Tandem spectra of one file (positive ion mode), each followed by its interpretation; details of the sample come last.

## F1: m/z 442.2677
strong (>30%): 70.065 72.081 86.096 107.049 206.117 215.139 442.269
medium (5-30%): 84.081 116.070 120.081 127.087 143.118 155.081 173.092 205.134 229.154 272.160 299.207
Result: Small ions: 173.092 C7H13N2O3+, 155.081 C7H11N2O2+, 143.118 C7H15N2O+, 127.087 C6H11N2O+, 120.081 C8H10N+, 116.070 C5H10NO2+, 107.049 C7H7O+, 86.096 C5H12N+, 84.081 C5H10N+, 72.081 C4H10N+, 70.065 C4H8N+. Tentative formulas, best first: C23H37N3NaO4+ (score 0.35, explains 100%). tR 231 s.

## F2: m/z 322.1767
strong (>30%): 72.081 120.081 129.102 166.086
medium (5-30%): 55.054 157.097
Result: [M+H]+ of C16H23N3O4; a weak lead is Val-Gly-Phe, CC(C)C(N)C(=O)NCC(=O)NC(Cc1ccccc1)C(=O)O or something close to it. Confidence 0.68. tR 232 s.
Peak assignments: 166.086 = C9H12NO2+ (loss of C7H12N2O2); 157.097 = C7H13N2O2+ (loss of C9H11NO2); 129.102 = C6H13N2O+ (loss of C10H11NO3); 120.081 = C8H10N+; 72.081 = C4H10N+; 55.054 = C4H7+
Ranked candidates for C16H23N3O4 [M+H]+: Val-Gly-Phe, CC(C)C(N)C(=O)NCC(=O)NC(Cc1ccccc1)C(=O)O: 0.68; something else: 0.32

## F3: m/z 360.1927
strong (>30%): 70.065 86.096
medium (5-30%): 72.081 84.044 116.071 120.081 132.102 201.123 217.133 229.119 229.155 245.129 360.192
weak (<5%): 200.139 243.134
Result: Ion C19H26N3O4+, likely [M+H]+ of C19H25N3O4; structure open. Confidence 0.87. tR 233 s.
Peak assignments: 360.192 = C19H26N3O4+ precursor; 245.129 = C14H17N2O2+ (loss of C5H9NO2); 243.134 = C11H19N2O4+ (loss of C8H7N); 229.155 = C11H21N2O3+ (loss of C8H5NO); 229.119 = C10H17N2O4+ (loss of C9H9N); 217.133 = C13H17N2O+ (loss of C6H9NO3); 201.123 = C9H17N2O3+ (loss of C10H9NO); 200.139 = C9H18N3O2+ (loss of C10H8O2); 132.102 = C6H14NO2+; 120.081 = C8H10N+; 116.071 = C5H10NO2+; 86.096 = C5H12N+; 84.044 = C4H6NO+; 72.081 = C4H10N+; 70.065 = C4H8N+
Ranked candidates for C19H25N3O4 [M+H]+: Pro-Phe-Pro, O=C(NC(Cc1ccccc1)C(=O)N1CCCC1C(=O)O)C1CCCN1: 0.49; Phe-Pro-Pro, NC(Cc1ccccc1)C(=O)N1CCCC1C(=O)N1CCCC1C(=O)O: 0.06; something else: 0.45

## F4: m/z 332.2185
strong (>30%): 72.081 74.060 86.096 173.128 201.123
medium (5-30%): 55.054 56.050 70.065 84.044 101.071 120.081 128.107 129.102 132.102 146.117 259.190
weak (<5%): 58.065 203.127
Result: Ion C15H30N3O5+, likely [M+H]+ of C15H29N3O5; structure open. Confidence 0.96. tR 233 s.
Peak assignments: 259.190 = C14H27O4+ (loss of CH3N3O); 201.123 = C9H17N2O3+ (loss of C6H13NO2); 173.128 = C8H17N2O2+ (loss of C7H13NO3); 146.117 = C7H16NO2+ (loss of C8H14N2O3); 132.102 = C6H14NO2+; 129.102 = C6H13N2O+; 128.107 = C7H14NO+; 120.081 = C8H10N+; 101.071 = C4H9N2O+; 86.096 = C5H12N+; 84.044 = C4H6NO+; 74.060 = C3H8NO+; 72.081 = C4H10N+; 70.065 = C4H8N+; 58.065 = C3H8N+; 56.050 = C3H6N+; 55.054 = C4H7+
Ranked candidates for C15H29N3O5 [M+H]+: Thr-Val-Leu, CC(C)CC(NC(=O)C(NC(=O)C(N)C(C)O)C(C)C)C(=O)O: 0.20; Thr-Val-Ile, CCC(C)C(NC(=O)C(NC(=O)C(N)C(C)O)C(C)C)C(=O)O: 0.14; something else: 0.66

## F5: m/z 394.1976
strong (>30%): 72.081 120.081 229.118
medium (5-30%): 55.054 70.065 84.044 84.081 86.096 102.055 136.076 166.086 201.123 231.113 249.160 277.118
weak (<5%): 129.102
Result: [M+H]+ of C19H27N3O6; probably Val-Glu-Phe, CC(C)C(N)C(=O)NC(CCC(=O)O)C(=O)NC(Cc1ccccc1)C(=O)O or a near isomer. Likely class: Carboxylic acids and derivatives. Confidence 0.71. tR 233 s.
Peak assignments: 277.118 = C14H17N2O4+ (loss of C5H11NO2); 249.160 = C14H21N2O2+ (loss of C5H7NO4); 231.113 = C13H15N2O2+ (loss of C6H13NO4); 229.118 = C10H17N2O4+ (loss of C9H11NO2); 201.123 = C9H17N2O3+ (loss of C10H11NO3); 166.086 = C9H12NO2+; 136.076 = C8H10NO+; 129.102 = C6H13N2O+; 120.081 = C8H10N+; 102.055 = C4H8NO2+; 86.096 = C5H12N+; 84.081 = C5H10N+; 84.044 = C4H6NO+; 72.081 = C4H10N+; 70.065 = C4H8N+; 55.054 = C4H7+
Ranked candidates for C19H27N3O6 [M+H]+: Val-Glu-Phe, CC(C)C(N)C(=O)NC(CCC(=O)O)C(=O)NC(Cc1ccccc1)C(=O)O: 0.71; something else: 0.29

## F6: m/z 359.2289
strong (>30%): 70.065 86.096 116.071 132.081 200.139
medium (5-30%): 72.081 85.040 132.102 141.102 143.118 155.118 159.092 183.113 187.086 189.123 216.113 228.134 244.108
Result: Ion C16H31N4O5+, likely [M+H]+ of C16H30N4O5; structure open. This scan alone may not settle the call. Confidence 0.83. tR 233 s.
Peak assignments: 228.134 = C10H18N3O3+ (loss of C6H13NO2); 200.139 = C9H18N3O2+ (loss of C7H13NO3); 189.123 = C8H17N2O3+ (loss of C8H14N2O2); 187.086 = C11H11N2O+ (loss of C5H20N2O4); 183.113 = C9H15N2O2+ (loss of C7H16N2O3); 159.092 = C10H11N2+; 155.118 = C8H15N2O+; 143.118 = C7H15N2O+; 141.102 = C7H13N2O+; 132.102 = C6H14NO2+; 132.081 = C9H10N+; 116.071 = C5H10NO2+; 86.096 = C5H12N+; 85.040 = C3H5N2O+; 72.081 = C4H10N+; 70.065 = C4H8N+
Ranked candidates for C16H30N4O5 [M+H]+: Gln-Val-Leu, CC(C)CC(NC(=O)C(NC(=O)C(N)CCC(N)=O)C(C)C)C(=O)O: 0.13; something else: 0.87

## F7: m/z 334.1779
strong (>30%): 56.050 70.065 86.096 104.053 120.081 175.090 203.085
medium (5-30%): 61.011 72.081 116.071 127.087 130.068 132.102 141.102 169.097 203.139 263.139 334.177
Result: Ion formula probably C14H28N3O4S+. This scan alone may not settle the call. Confidence 0.55. tR 233 s.
Peak assignments: 334.177 = C14H28N3O4S+ precursor; 203.139 = C9H19N2O3+ (loss of C5H9NOS); 203.085 = C8H15N2O2S+ (loss of C6H13NO2); 175.090 = C7H15N2OS+ (loss of C7H13NO3); 169.097 = C8H13N2O2+ (loss of C6H15NO2S); 141.102 = C7H13N2O+ (loss of C7H15NO3S); 132.102 = C6H14NO2+; 130.068 = C6H12NS+; 127.087 = C6H11N2O+; 120.081 = C8H10N+; 116.071 = C5H10NO2+; 104.053 = C4H10NS+; 86.096 = C5H12N+; 72.081 = C4H10N+; 70.065 = C4H8N+; 61.011 = C2H5S+; 56.050 = C3H6N+
Ranked candidates for C14H27N3O4S [M+H]+: Ala-Ile-Met, CCC(C)C(NC(=O)C(C)N)C(=O)NC(CCSC)C(=O)O: 0.14; Ala-Leu-Met, CSCCC(NC(=O)C(CC(C)C)NC(=O)C(C)N)C(=O)O: 0.04; something else: 0.82

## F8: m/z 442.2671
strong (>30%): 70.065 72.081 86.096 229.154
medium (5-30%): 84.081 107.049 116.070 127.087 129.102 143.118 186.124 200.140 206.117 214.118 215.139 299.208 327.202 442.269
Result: Ion C20H36N5O6+, likely [M+H]+ of C20H35N5O6; structure open. Confidence 0.89. tR 235 s.
Peak assignments: 442.269 = C20H36N5O6+ precursor; 327.202 = C15H27N4O4+ (loss of C5H9NO2); 299.208 = C14H27N4O3+ (loss of C6H9NO3); 229.154 = C11H21N2O3+; 215.139 = C10H19N2O3+; 214.118 = C9H16N3O3+; 206.117 = C12H16NO2+; 200.140 = C9H18N3O2+; 186.124 = C8H16N3O2+; 143.118 = C7H15N2O+; 129.102 = C6H13N2O+; 127.087 = C6H11N2O+; 116.070 = C5H10NO2+; 107.049 = C7H7O+; 86.096 = C5H12N+; 84.081 = C5H10N+; 72.081 = C4H10N+; 70.065 = C4H8N+
Ranked candidates for C20H35N5O6 [M+H]+: CCC(C)C(NC(=O)C(N)CC(N)=O)C(=O)NC(C(=O)N1CCCC1C(=O)O)C(C)C (in silico): 0.10; CC(C)CC(NC(=O)C(N)CC(N)=O)C(=O)NC(C(=O)N1CCCC1C(=O)O)C(C)C (in silico): 0.03; something else: 0.87

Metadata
Sample origin: Mus musculus
MS platform: Q Exactive
Study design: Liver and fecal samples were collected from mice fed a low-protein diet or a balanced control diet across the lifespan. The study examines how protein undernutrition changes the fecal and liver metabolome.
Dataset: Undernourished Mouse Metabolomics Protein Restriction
